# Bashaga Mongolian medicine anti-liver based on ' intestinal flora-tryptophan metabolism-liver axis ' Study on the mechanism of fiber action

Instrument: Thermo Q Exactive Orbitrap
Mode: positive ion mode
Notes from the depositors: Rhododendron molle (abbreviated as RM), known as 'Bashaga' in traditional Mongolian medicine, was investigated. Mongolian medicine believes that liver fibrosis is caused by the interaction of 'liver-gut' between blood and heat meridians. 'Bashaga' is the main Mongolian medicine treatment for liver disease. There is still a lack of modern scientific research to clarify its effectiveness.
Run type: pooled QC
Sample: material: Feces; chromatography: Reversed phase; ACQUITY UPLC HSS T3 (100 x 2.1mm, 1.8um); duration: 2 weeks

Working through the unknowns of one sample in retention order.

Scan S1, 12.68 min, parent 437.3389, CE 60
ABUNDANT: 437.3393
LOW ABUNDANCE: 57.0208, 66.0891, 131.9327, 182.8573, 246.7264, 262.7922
Composition C28H46NaO2+; not identified further. Another ion of the same compound would help confirm this.

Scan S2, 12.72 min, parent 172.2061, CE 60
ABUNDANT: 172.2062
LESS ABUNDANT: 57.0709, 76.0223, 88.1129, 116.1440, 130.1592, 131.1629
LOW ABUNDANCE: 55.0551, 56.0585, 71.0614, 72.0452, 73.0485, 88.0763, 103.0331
C11H26N+; most likely C11H25N as [M+H]+. No structure assigned. Likely class: Organonitrogen compounds.
Possible structures for C11H25N [M+H]+ (probability): Iproheptine, CC(C)CCCC(C)NC(C)C: 40%; 3-methyl-N-pentan-2-ylpentan-2-amine, CCCC(C)NC(C)C(C)CC: 5%; undecan-1-amine, CCCCCCCCCCCN: 3%; none of these: 52%
Annotated peaks: 172.2062 precursor; 130.1592 C8H20N+ (C3H6 lost); 116.1440 C7H18N+ (C4H8 lost); 88.1129 C5H14N+ (C6H12 lost); 57.0709 C4H9+; 55.0551 C4H7+

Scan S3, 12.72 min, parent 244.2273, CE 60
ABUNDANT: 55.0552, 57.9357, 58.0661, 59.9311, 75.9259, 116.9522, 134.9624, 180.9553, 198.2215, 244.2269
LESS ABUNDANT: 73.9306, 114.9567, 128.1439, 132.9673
C14H30NO2+; most likely C14H29NO2 as [M+H]+. No structure assigned. Much of the strong signal is not assigned to this ion.

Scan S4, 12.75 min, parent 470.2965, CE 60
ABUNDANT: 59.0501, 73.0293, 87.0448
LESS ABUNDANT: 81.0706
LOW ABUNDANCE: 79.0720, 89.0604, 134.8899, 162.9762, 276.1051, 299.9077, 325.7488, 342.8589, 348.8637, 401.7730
Tentative composition C21H44NO10+.
Annotated peaks: 89.0604 C4H9O2+; 87.0448 C4H7O2+; 81.0706 C6H9+; 73.0293 C3H5O2+; 59.0501 C3H7O+

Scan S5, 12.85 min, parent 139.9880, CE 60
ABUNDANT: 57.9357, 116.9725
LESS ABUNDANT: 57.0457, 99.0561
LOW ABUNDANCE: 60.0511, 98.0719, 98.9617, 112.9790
Likely inorganic or metal-containing ion.

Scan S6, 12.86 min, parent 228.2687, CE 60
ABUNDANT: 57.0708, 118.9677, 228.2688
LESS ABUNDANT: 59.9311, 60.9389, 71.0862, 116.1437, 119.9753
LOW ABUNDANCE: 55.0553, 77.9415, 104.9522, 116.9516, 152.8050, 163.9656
Tentative composition C15H34N+.
Annotated peaks: 228.2688 precursor; 116.1437 C7H18N+; 71.0862 C5H11+; 57.0708 C4H9+; 55.0553 C4H7+
